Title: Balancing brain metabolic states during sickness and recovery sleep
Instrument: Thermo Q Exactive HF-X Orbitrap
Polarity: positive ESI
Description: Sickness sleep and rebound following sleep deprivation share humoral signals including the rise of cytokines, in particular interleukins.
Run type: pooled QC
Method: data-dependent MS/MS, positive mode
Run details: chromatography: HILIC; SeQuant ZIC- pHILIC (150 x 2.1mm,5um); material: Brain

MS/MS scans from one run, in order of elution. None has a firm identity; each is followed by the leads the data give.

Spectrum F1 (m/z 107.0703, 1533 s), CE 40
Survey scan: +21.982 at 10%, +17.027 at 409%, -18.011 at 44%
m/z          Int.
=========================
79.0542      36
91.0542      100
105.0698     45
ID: C4H11O3+; most likely C4H10O3 as [M+H]+. No structure assigned. Much of the strong signal is not assigned to this ion.

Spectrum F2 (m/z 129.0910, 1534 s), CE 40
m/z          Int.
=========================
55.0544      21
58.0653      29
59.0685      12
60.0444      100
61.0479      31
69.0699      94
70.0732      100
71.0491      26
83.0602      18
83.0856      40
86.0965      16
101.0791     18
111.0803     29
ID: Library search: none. Formula: undetermined. Losses from the precursor: CH2O2 to 83.0856, C2H4O2 to 69.0699. By mass alone: 111.0803 C7H11O+, 83.0856 C6H11+, 83.0602 C4H7N2+, 71.0491 C4H7O+, 69.0699 C5H9+, 60.0444 C2H6NO+, 58.0653 C3H8N+, 55.0544 C4H7+. The spectrum may be mixed.

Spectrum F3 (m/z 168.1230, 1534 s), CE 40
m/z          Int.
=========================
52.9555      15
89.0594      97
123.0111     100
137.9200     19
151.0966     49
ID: Best ion formula, uncertain: C6H18NO4+. Confidence 0.61. The spectrum may be mixed.
Peak formulas, by exact mass: 151.0966: C6H15O4+ | 89.0594: C4H9O2+
Chance of each structure for C6H14O4 [M+NH4]+: Triethylene glycol, OCCOCCOCCO, p=0.41 | something else, p=0.59

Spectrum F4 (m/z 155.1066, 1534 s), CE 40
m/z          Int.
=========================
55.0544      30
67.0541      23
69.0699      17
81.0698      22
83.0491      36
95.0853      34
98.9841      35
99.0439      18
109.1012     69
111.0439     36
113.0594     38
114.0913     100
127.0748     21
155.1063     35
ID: C9H15O2+; most likely C9H14O2 as [M+H]+. No structure assigned. Confidence 0.88. The spectrum may be mixed.
Peak formulas, by exact mass: 155.1063: C9H15O2+ precursor | 127.0748: C7H11O2+ | 113.0594: C6H9O2+ | 111.0439: C6H7O2+ | 109.1012: C8H13+ | 99.0439: C5H7O2+ | 95.0853: C7H11+ | 83.0491: C5H7O+ | 81.0698: C6H9+ | 69.0699: C5H9+ | 67.0541: C5H7+ | 55.0544: C4H7+

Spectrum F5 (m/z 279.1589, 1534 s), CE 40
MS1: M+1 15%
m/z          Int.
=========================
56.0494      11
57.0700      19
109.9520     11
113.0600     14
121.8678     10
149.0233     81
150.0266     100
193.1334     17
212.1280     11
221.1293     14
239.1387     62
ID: The ion is C16H23O4+. Much of the strong signal is not assigned to this ion.

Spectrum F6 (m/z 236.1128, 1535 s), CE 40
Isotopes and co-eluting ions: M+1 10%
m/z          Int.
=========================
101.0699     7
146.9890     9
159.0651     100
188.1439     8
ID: [M+NH4]+ of C9H14O6; a weak lead is triacetin, CC(=O)OCC(COC(C)=O)OC(C)=O or something close to it. Confidence 0.52.
Peak formulas, by exact mass: 159.0651: C7H11O4+
Chance of each structure for C9H14O6 [M+NH4]+: triacetin, CC(=O)OCC(COC(C)=O)OC(C)=O, p=0.41 | something else, p=0.59

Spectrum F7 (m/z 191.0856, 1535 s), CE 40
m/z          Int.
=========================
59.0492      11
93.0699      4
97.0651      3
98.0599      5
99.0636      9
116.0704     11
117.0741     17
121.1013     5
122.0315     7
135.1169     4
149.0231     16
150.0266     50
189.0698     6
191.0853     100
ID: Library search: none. Formula: undetermined. By mass alone: 116.0704 C5H10NO2+, 98.0599 C5H8NO+, 97.0651 C6H9O+, 59.0492 C3H7O+. The spectrum may be mixed.

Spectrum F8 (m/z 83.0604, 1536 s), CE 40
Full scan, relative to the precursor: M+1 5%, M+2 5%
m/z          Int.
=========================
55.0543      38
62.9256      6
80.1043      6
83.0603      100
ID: The ion is C4H7N2+.

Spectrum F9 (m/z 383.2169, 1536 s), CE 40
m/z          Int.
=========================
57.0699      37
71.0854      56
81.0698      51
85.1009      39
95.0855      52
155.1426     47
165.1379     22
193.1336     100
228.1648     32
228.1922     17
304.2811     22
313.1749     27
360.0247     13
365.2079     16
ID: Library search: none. Ranked ion formulas (unconfirmed): C19H31N2O6+, score 0.90. If right, neutral C19H30N2O6, [M+H]+. Assuming C19H31N2O6+: fragments: 365.2079 C19H29N2O5+, 313.1749 C15H25N2O5+, 193.1336 C11H17N2O+, 165.1379 C10H17N2+, 155.1426 C10H19O+, 95.0855 C7H11+, 85.1009 C6H13+, 81.0698 C6H9+, 71.0854 C5H11+, 57.0699 C4H9+. The spectrum may be mixed.

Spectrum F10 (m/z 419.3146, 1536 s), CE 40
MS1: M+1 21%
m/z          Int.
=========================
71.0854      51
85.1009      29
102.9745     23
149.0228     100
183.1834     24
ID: C26H43O4+; most likely C26H42O4 as [M+H]+. No structure assigned. Likely class: Benzene and substituted derivatives. Confidence 0.73.
Peak formulas, by exact mass: 149.0228: C8H5O3+ | 85.1009: C6H13+ | 71.0854: C5H11+
Chance of each structure for C26H42O4 [M+H]+: Diisononyl phthalate, CC(C)CCCCCCOC(=O)c1ccccc1C(=O)OCCCCCCC(C)C, p=0.30 | Maxacalcitol, C=C1C(=CC=C2CCCC3(C)C2CCC3C(C)OCCC(C)(C)O)CC(O)CC1O, p=0.09 | Octyl decyl phthalate, CCCCCCCCCCOC(=O)c1ccccc1C(=O)OCCCCCCCC, p=0.05 | Dinonyl phthalate, CCCCCCCCCOC(=O)c1ccccc1C(=O)OCCCCCCCCC, p=0.03 | something else, p=0.53

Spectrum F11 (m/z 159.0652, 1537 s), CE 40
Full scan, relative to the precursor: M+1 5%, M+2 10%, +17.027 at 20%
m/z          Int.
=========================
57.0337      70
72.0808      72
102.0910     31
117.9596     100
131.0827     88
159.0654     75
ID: Best ion formula, uncertain: C7H11O4+. May be an in-source fragment.

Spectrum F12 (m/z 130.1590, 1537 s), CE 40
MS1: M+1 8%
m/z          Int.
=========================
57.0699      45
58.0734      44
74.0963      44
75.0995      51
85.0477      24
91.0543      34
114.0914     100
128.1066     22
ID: The ion is C8H20N+. Much of the strong signal is not assigned to this ion.

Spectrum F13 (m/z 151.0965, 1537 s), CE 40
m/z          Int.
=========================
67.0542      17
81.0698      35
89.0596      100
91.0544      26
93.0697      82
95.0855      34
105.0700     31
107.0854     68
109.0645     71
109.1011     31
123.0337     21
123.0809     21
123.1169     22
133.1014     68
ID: C6H15O4+; most likely C6H14O4 as [M+H]+. No structure assigned. Much of the strong signal is not assigned to this ion. The spectrum may be mixed.

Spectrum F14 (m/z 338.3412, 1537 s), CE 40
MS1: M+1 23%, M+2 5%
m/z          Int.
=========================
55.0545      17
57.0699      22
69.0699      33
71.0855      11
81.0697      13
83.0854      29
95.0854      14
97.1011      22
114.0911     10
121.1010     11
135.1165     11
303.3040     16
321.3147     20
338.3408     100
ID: C22H44NO+; most likely C22H43NO as [M+H]+. No structure assigned. Likely class: Fatty Acyls. Confidence 0.91.
Peak formulas, by exact mass: 338.3408: C22H44NO+ precursor | 321.3147: C22H41O+ | 303.3040: C22H39+ | 135.1165: C10H15+ | 121.1010: C9H13+ | 114.0911: C6H12NO+ | 97.1011: C7H13+ | 95.0854: C7H11+ | 83.0854: C6H11+ | 81.0697: C6H9+ | 71.0855: C5H11+ | 69.0699: C5H9+ | 57.0699: C4H9+ | 55.0545: C4H7+

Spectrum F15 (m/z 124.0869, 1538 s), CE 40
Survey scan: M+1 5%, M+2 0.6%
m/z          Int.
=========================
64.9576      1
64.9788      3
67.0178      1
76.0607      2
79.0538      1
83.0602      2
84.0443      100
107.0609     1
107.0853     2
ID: Best ion formula, uncertain: C6H10N3+. Much of the strong signal is not assigned to this ion.

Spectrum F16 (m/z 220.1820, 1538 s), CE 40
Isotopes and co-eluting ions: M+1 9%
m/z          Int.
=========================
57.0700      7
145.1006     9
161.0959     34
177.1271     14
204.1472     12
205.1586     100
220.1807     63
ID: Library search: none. Formula: undetermined. By mass alone: 145.1006 C11H13+, 57.0700 C4H9+.

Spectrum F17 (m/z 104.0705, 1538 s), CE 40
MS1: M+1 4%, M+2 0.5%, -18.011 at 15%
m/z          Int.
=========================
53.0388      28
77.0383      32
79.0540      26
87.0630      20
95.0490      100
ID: Best ion formula, uncertain: C4H10NO2+. Another ion of the same compound would help confirm this. Much of the strong signal is not assigned to this ion.

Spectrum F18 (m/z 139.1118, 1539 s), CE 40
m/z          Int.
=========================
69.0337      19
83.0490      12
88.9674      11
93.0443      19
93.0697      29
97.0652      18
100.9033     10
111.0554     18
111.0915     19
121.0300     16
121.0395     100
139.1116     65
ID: The ion is C9H15O+. The spectrum may be mixed.

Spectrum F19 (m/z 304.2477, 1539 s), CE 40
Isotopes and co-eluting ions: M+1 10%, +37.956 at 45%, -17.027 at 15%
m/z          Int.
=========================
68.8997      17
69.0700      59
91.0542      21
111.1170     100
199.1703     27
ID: [M+NH4]+ of C16H30O4, probably 2,2,4-Trimethyl-1,3-pentadienol diisobutyrate, CC(C)C(=O)OCC(C)(C)C(OC(=O)C(C)C)C(C)C. Confidence 0.75.
Peak formulas, by exact mass: 111.1170: C8H15+ | 91.0542: C7H7+ | 69.0700: C5H9+
Chance of each structure for C16H30O4 [M+NH4]+: 2,2,4-Trimethyl-1,3-pentadienol diisobutyrate, CC(C)C(=O)OCC(C)(C)C(OC(=O)C(C)C)C(C)C, p=0.75 | (3-butanoyloxy-2,2,4-trimethylpentyl) butanoate, CCCC(=O)OCC(C)(C)C(OC(=O)CCC)C(C)C, p=0.08 | 2,4,4-trimethylpentane-1,3-diyl bis(2-methylpropanoate), CC(C)C(=O)OCC(C)C(OC(=O)C(C)C)C(C)(C)C, p=0.03 | something else, p=0.14

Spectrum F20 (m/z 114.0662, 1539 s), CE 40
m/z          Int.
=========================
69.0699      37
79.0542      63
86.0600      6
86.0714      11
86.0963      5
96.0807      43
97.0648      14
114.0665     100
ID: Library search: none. Formula: undetermined. By mass alone: 97.0648 C6H9O+, 86.0714 C3H8N3+, 86.0600 C4H8NO+, 69.0699 C5H9+. The spectrum may be mixed.

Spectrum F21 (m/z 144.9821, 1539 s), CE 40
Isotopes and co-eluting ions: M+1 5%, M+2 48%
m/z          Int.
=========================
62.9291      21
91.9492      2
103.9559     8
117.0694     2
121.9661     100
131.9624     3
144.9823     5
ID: Reads as inorganic or metal-containing ion. Confidence 0.80.

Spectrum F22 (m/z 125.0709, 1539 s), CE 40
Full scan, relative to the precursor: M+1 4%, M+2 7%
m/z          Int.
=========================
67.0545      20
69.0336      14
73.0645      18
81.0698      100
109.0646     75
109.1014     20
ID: C6H9N2O+; most likely C6H8N2O as [M+H]+. No structure assigned.

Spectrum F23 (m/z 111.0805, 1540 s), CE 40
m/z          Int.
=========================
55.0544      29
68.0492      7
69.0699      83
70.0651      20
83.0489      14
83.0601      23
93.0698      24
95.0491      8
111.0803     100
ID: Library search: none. Formula: undetermined. Losses from the precursor: C2H2O to 69.0699. By mass alone: 95.0491 C6H7O+, 93.0698 C7H9+, 83.0601 C4H7N2+, 83.0489 C5H7O+, 70.0651 C4H8N+, 69.0699 C5H9+, 68.0492 C4H6N+, 55.0544 C4H7+. Often a marker: 70.0651 (proline immonium); isomers are possible. The spectrum may be mixed.

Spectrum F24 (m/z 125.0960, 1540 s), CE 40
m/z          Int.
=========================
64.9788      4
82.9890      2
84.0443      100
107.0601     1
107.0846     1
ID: Best ion formula, uncertain: C8H13O+. The spectrum may be mixed.

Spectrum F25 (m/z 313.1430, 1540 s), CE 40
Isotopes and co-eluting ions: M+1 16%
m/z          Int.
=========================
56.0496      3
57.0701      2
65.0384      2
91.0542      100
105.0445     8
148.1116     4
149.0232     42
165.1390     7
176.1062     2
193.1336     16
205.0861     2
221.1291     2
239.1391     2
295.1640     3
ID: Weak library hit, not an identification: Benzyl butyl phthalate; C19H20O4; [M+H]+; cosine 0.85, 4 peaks. Formula: undetermined. By mass alone: 165.1390 C10H17N2+, 105.0445 C6H5N2+, 91.0542 C7H7+. Often a marker: 91.0542 (benzyl or tropylium); isomers are possible.

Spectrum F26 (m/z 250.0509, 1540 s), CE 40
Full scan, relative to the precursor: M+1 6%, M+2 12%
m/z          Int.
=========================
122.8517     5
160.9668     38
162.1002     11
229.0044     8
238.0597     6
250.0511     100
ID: Tentatively C[N+](C)(CCO)CCCS(=O)(=O)[O-] (C7H17NO4S, [M+K]+). Another ion of the same compound would help confirm this. Confidence 0.50.
Peak formulas, by exact mass: 250.0511: C7H17KNO4S+ precursor | 160.9668: C3H6KO3S+

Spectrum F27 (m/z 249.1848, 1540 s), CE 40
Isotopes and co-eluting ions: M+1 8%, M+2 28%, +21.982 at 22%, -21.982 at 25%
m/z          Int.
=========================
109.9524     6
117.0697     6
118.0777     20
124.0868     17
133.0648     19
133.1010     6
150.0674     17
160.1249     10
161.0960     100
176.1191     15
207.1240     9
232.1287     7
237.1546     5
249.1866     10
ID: C16H25O2+; most likely C16H24O2 as [M+H]+. No structure assigned. Confidence 0.85.
Peak formulas, by exact mass: 249.1866: C16H25O2+ precursor | 176.1191: C12H16O+• | 161.0960: C11H13O+ | 150.0674: C9H10O2+• | 133.1010: C10H13+ | 133.0648: C9H9O+ | 118.0777: C9H10+• | 117.0697: C9H9+

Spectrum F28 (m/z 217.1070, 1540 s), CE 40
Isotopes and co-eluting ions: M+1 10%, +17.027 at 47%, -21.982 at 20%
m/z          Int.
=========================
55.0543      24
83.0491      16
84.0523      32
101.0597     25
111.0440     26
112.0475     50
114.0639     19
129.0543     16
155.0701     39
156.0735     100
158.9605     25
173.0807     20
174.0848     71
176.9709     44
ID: The ion is C10H17O5+. Another ion of the same compound would help confirm this. Much of the strong signal is not assigned to this ion.

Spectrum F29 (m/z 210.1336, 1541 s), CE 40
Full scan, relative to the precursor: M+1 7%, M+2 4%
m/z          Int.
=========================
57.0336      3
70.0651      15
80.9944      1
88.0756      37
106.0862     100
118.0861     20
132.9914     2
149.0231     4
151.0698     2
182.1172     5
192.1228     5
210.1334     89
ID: Likely bis-tris, OCCN(CCO)C(CO)(CO)CO or a close isomer (C8H19NO5, [M+H]+). Likely class: Organonitrogen compounds. Confidence 0.81.
Peak formulas, by exact mass: 210.1334: C8H20NO5+ precursor | 192.1228: C8H18NO4+ | 118.0861: C5H12NO2+ | 106.0862: C4H12NO2+ | 88.0756: C4H10NO+ | 70.0651: C4H8N+
Chance of each structure for C8H19NO5 [M+H]+: bis-tris, OCCN(CCO)C(CO)(CO)CO, p=0.44 | something else, p=0.56
